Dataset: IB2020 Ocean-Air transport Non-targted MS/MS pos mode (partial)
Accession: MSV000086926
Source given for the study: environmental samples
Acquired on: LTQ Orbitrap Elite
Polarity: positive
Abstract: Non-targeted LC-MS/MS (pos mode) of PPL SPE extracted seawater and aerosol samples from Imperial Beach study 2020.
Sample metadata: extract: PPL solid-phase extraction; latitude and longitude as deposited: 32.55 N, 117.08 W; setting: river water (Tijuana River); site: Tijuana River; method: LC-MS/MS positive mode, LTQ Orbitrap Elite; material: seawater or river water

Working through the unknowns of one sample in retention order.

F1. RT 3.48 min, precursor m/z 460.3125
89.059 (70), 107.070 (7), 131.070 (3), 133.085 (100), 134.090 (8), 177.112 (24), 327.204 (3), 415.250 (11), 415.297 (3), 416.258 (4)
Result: Main product ions: 133.085 C6H13O3+, 89.059 C4H9O2+. Tentatively PEG-10EO, CCOCCOCCOCCOCCOCCOCCOCCOCCOCCO (C20H42O10, [M+NH4]+). Class: Organooxygen compounds. Estimated probability 0.54.
Candidates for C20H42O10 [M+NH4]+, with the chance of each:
  PEG-10EO, CCOCCOCCOCCOCCOCCOCCOCCOCCOCCO (0.54)
  other (0.46)

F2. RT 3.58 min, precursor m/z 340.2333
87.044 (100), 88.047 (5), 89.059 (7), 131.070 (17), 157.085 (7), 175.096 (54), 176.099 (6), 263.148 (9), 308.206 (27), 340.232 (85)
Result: Tentative composition C15H34NO7+. A better scan would help confirm this. Estimated probability 0.73.

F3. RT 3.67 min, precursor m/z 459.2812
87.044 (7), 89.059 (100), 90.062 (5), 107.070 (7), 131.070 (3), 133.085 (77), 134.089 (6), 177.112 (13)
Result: Assigned ions: 177.112 C8H17O4+, 133.085 C6H13O3+, 89.059 C4H9O2+. Tentatively decaethylene glycol, OCCOCCOCCOCCOCCOCCOCCOCCOCCOCCO (C20H42O11, [M+H]+). Estimated probability 0.70.
Candidates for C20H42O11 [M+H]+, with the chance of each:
  decaethylene glycol, OCCOCCOCCOCCOCCOCCOCCOCCOCCOCCO (0.70)
  other (0.30)

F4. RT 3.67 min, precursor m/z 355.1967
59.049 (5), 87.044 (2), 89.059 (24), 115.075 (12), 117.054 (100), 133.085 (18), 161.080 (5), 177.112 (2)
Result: Tentatively COC(=O)COCCOCCOCCOCCOCCOCCO (C15H30O9, [M+H]+). Class: Carboxylic acids and derivatives. Estimated probability 0.62.
Candidates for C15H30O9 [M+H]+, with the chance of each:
  COC(=O)COCCOCCOCCOCCOCCOCCO (0.62)
  other (0.38)

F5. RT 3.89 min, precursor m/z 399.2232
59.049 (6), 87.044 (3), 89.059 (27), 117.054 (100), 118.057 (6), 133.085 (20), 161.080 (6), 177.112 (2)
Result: Peaks explained: 117.054 C5H9O3+, 89.059 C4H9O2+. Tentatively COC(=O)COCCOCCOCCOCCOCCOCCOCCO (C17H34O10, [M+H]+). Class: Carboxylic acids and derivatives. Estimated probability 0.60.
Candidates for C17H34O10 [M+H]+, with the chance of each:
  COC(=O)COCCOCCOCCOCCOCCOCCOCCO (0.60)
  O=C(O)CCOCCOCCOCCOCCOCCOCCOCCO (0.05)
  other (0.35)

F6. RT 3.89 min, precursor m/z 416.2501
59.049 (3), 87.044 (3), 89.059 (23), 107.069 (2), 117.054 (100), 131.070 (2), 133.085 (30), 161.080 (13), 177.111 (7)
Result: Likely COC(=O)COCCOCCOCCOCCOCCOCCOCCO (C17H34O10, [M+NH4]+). Class: Carboxylic acids and derivatives. Estimated probability 0.70.
Candidates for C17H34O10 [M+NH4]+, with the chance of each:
  COC(=O)COCCOCCOCCOCCOCCOCCOCCO (0.70)
  O=C(O)CCOCCOCCOCCOCCOCCOCCOCCO (0.04)
  other (0.26)

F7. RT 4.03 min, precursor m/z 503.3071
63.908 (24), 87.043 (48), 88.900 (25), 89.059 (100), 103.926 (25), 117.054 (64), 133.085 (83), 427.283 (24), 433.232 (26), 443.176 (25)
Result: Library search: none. Formula: undetermined. Low-mass fragments fit 133.085 C6H13O3+, 117.054 C5H9O3+, 89.059 C4H9O2+.

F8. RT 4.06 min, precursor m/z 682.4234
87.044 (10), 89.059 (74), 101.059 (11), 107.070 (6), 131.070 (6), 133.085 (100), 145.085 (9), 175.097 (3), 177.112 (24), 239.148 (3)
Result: Main product ions: 177.112 C8H17O4+, 133.085 C6H13O3+, 101.059 C5H9O2+, 89.059 C4H9O2+. Ion C29H64NO16+, likely [M+NH4]+ of C29H60O16; structure open. Estimated probability 0.79.
Candidates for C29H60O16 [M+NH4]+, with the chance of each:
  OCCOCCOCCOCCOCCOCCOCCOCC(O)COCCOCCOCCOCCOCCOCCO (in silico) (0.09)
  COC(O)COCCOCCOCCOCCOCCOCCOCCOCCOCCOCCOCCOCCOCCO (0.05)
  OCCOCCOCCOCCOCCOCCOCC(O)CC(O)COCCOCCOCCOCCOCCOCCO (in silico) (0.03)
  other (0.83)

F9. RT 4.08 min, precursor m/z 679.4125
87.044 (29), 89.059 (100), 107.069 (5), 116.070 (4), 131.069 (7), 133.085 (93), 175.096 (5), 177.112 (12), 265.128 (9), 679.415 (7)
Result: Peaks explained: 177.112 C8H17O4+, 133.085 C6H13O3+, 89.059 C4H9O2+, 87.044 C4H7O2+. Likely HO-PEG15-OH, OCCOCCOCCOCCOCCOCCOCCOCCOCCOCCOCCOCCOCCOCCOCCO (C30H62O16, [M+H]+). Class: Organooxygen compounds. Estimated probability 0.84.
Candidates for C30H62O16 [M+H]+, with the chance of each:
  HO-PEG15-OH, OCCOCCOCCOCCOCCOCCOCCOCCOCCOCCOCCOCCOCCOCCOCCO (0.84)
  other (0.16)

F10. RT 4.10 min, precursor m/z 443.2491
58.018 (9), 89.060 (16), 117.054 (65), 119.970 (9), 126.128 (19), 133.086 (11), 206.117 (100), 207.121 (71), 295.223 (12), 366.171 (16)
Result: Assigned ions: 133.086 C6H13O3+, 117.054 C5H9O3+, 89.060 C4H9O2+. Tentative composition C19H39O11+.

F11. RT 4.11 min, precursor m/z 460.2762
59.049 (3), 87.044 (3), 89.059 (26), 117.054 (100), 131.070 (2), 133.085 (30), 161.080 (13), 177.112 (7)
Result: Fragment formulas: 161.080 C7H13O4+, 133.085 C6H13O3+, 117.054 C5H9O3+, 89.059 C4H9O2+. Likely COC(=O)COCCOCCOCCOCCOCCOCCOCCOCCO (C19H38O11, [M+NH4]+). Estimated probability 0.74.
Candidates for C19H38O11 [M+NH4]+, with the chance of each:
  COC(=O)COCCOCCOCCOCCOCCOCCOCCOCCO (0.74)
  O=C(O)CCOCCOCCOCCOCCOCCOCCOCCOCCO (0.05)
  other (0.21)

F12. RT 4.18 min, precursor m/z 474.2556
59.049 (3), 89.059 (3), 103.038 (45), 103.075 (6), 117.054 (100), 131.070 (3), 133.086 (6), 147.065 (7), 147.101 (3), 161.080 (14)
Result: Fragments: 161.080 C7H13O4+, 117.054 C5H9O3+, 103.038 C4H7O3+. Likely COC(=O)COCCOCCOCCOCCOCCOCCOCCOCC(=O)O (C19H36O12, [M+NH4]+). Estimated probability 0.72.
Candidates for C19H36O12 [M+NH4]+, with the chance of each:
  COC(=O)COCCOCCOCCOCCOCCOCCOCCOCC(=O)O (0.72)
  other (0.28)

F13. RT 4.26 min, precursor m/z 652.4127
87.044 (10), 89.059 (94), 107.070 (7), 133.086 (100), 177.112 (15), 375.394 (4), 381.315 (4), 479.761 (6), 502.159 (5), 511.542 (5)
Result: Tentative composition C28H62NO15+. This ion alone may not settle the call. Estimated probability 0.76.

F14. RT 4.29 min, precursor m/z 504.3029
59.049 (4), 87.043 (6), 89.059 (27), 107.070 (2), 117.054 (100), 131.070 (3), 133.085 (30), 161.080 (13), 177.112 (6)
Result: Fragments: 133.085 C6H13O3+, 117.054 C5H9O3+. Likely COC(=O)COCCOCCOCCOCCOCCOCCOCCOCCOCCO (C21H42O12, [M+NH4]+). Class: Carboxylic acids and derivatives. Estimated probability 0.79.
Candidates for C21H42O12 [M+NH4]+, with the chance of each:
  COC(=O)COCCOCCOCCOCCOCCOCCOCCOCCOCCO (0.79)
  other (0.21)

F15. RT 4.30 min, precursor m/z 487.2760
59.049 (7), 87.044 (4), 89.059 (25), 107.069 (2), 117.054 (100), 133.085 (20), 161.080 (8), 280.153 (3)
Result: Fragment formulas: 161.080 C7H13O4+, 133.085 C6H13O3+, 117.054 C5H9O3+, 89.059 C4H9O2+, 87.044 C4H7O2+, 59.049 C3H7O+. Tentatively COC(=O)COCCOCCOCCOCCOCCOCCOCCOCCOCCO (C21H42O12, [M+H]+). Class: Carboxylic acids and derivatives. Estimated probability 0.63.
Candidates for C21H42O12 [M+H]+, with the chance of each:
  COC(=O)COCCOCCOCCOCCOCCOCCOCCOCCOCCO (0.63)
  O=C(O)CCOCCOCCOCCOCCOCCOCCOCCOCCOCCO (0.07)
  other (0.30)

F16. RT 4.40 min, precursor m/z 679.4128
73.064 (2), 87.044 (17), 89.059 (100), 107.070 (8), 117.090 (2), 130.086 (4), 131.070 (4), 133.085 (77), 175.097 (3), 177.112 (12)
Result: Main product ions: 133.085 C6H13O3+, 89.059 C4H9O2+. Likely HO-PEG15-OH, OCCOCCOCCOCCOCCOCCOCCOCCOCCOCCOCCOCCOCCOCCOCCO (C30H62O16, [M+H]+). Class: Organooxygen compounds. Estimated probability 0.86.
Candidates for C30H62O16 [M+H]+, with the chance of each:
  HO-PEG15-OH, OCCOCCOCCOCCOCCOCCOCCOCCOCCOCCOCCOCCOCCOCCOCCO (0.86)
  other (0.14)

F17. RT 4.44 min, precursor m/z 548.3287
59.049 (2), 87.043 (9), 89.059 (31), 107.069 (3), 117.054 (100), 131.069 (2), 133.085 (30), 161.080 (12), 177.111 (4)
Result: Assigned ions: 117.054 C5H9O3+, 89.059 C4H9O2+. Likely COC(=O)COCCOCCOCCOCCOCCOCCOCCOCCOCCOCCO (C23H46O13, [M+NH4]+). Class: Carboxylic acids and derivatives. Estimated probability 0.73.
Candidates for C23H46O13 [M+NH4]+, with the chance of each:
  COC(=O)COCCOCCOCCOCCOCCOCCOCCOCCOCCOCCO (0.73)
  O=C(O)CCOCCOCCOCCOCCOCCOCCOCCOCCOCCOCCO (0.04)
  other (0.23)

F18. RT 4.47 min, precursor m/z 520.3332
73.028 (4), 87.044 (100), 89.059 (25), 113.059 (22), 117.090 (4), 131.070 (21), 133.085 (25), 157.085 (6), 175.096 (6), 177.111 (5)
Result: Peaks explained: 133.085 C6H13O3+, 89.059 C4H9O2+, 87.044 C4H7O2+. Likely undecaethylene glycol, OCCOCCOCCOCCOCCOCCOCCOCCOCCOCCOCCO (C22H46O12, [M+NH4]+). Class: Organooxygen compounds. Estimated probability 0.71.
Candidates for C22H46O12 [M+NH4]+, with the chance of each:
  undecaethylene glycol, OCCOCCOCCOCCOCCOCCOCCOCCOCCOCCOCCO (0.71)
  other (0.29)

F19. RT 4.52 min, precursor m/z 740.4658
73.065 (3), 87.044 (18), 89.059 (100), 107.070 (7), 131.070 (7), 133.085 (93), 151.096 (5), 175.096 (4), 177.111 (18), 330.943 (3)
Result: Main product ions: 177.111 C8H17O4+, 133.085 C6H13O3+, 89.059 C4H9O2+, 87.044 C4H7O2+. Likely HO-PEG16-OH, OCCOCCOCCOCCOCCOCCOCCOCCOCCOCCOCCOCCOCCOCCOCCOCCO (C32H66O17, [M+NH4]+). Estimated probability 0.82.
Candidates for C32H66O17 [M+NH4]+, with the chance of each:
  HO-PEG16-OH, OCCOCCOCCOCCOCCOCCOCCOCCOCCOCCOCCOCCOCCOCCOCCOCCO (0.82)
  other (0.18)

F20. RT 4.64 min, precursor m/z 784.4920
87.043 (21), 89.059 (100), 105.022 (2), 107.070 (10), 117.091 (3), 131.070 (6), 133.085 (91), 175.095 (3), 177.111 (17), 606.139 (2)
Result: Main product ions: 133.085 C6H13O3+, 89.059 C4H9O2+, 87.043 C4H7O2+. Likely HO-PEG17-OH, OCCOCCOCCOCCOCCOCCOCCOCCOCCOCCOCCOCCOCCOCCOCCOCCOCCO (C34H70O18, [M+NH4]+). Estimated probability 0.87.
Candidates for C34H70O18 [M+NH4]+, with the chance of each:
  HO-PEG17-OH, OCCOCCOCCOCCOCCOCCOCCOCCOCCOCCOCCOCCOCCOCCOCCOCCOCCO (0.87)
  other (0.13)

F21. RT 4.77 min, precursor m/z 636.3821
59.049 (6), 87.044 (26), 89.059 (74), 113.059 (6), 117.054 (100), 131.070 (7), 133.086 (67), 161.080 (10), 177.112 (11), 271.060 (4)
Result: Fragment formulas: 177.112 C8H17O4+, 161.080 C7H13O4+, 133.086 C6H13O3+, 117.054 C5H9O3+, 89.059 C4H9O2+, 87.044 C4H7O2+. Likely COC(=O)COCCOCCOCCOCCOCCOCCOCCOCCOCCOCCOCCOCCO (C27H54O15, [M+NH4]+). Class: Carboxylic acids and derivatives. Estimated probability 0.73.
Candidates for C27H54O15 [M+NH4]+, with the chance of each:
  COC(=O)COCCOCCOCCOCCOCCOCCOCCOCCOCCOCCOCCOCCO (0.73)
  O=C(O)CCOCCOCCOCCOCCOCCOCCOCCOCCOCCOCCOCCOCCO (0.06)
  other (0.21)

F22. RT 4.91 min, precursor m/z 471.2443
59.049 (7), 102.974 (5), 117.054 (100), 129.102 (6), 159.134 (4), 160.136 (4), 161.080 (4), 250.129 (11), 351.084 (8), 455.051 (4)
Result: Main product ions: 117.054 C5H9O3+, 59.049 C3H7O+. Tentative composition C20H39O12+. Estimated probability 0.60.
Candidates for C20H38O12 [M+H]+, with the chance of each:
  O=C(O)CCOCCOCCOCCOCCOCCOCCOCCOCCC(=O)O (0.43)
  COC(=O)COCCOCCOCCOCCOCCOCCOCCOCC(=O)OC (0.04)
  COC(=O)COCCOCCOCCOCCOCCOCCOCCOCCC(=O)O (0.04)
  other (0.49)

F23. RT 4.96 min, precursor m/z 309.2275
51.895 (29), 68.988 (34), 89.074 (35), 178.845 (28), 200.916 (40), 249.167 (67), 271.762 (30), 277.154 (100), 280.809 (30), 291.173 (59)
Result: The ion is C15H33O6+. A better scan would help confirm this.

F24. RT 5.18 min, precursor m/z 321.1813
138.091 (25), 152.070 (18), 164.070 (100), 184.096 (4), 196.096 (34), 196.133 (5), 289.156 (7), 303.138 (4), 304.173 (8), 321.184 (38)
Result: Ion C17H25N2O4+, likely [M+H]+ of C17H24N2O4; structure open. A better scan would help confirm this. Estimated probability 0.85.

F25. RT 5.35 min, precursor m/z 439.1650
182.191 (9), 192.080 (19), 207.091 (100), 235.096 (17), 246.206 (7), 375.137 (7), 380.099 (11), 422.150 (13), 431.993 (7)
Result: Ion C22H24ClN6O2+, likely [M+H]+ of C22H23ClN6O2; structure open. Class: Azoles. Estimated probability 0.92.
Candidates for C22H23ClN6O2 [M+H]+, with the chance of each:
  CCCC(O)c1nc(Cl)c(CO)n1Cc1ccc(-c2ccccc2-c2nn[nH]n2)cc1 (0.18)
  CC(O)CCc1nc(Cl)c(CO)n1Cc1ccc(-c2ccccc2-c2nn[nH]n2)cc1 (0.13)
  CCCCc1nc(Cl)c(C(O)O)n1Cc1ccc(-c2ccccc2-c2nn[nH]n2)cc1 (0.06)
  other (0.63)

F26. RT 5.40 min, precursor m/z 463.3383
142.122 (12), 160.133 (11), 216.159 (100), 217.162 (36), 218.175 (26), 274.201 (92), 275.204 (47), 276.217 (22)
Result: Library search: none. Formula: undetermined. Low-mass fragments fit 160.133 C8H18NO2+, 142.122 C8H16NO+.

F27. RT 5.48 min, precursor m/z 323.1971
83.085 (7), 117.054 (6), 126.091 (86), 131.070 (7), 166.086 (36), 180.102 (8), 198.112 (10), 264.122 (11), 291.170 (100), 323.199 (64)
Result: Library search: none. Candidate ion formulas, none certain: C17H27N2O4+ 0.64. Under C17H27N2O4+: fragments: 291.170 C16H23N2O3+, 166.086 C9H12NO2+, 126.091 C7H12NO+. Neutral losses: CH4O to 291.170, C3H9N to 264.122.

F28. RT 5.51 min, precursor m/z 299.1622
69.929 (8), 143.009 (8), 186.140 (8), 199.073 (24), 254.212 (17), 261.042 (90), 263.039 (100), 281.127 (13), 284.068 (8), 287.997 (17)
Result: Tentative composition C12H28O6P+. A better scan would help confirm this.

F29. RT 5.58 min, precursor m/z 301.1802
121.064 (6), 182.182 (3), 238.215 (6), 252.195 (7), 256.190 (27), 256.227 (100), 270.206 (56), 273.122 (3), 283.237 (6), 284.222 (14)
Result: Tentative composition C19H25O3+. A better scan would help confirm this.

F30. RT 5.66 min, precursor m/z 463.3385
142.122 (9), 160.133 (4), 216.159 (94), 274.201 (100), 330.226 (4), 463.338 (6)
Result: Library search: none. Candidate ion formulas, none certain: C23H47N2O7+ 0.82. Under C23H47N2O7+: fragments: 274.201 C14H28NO4+, 216.159 C11H22NO3+, 142.122 C8H16NO+.
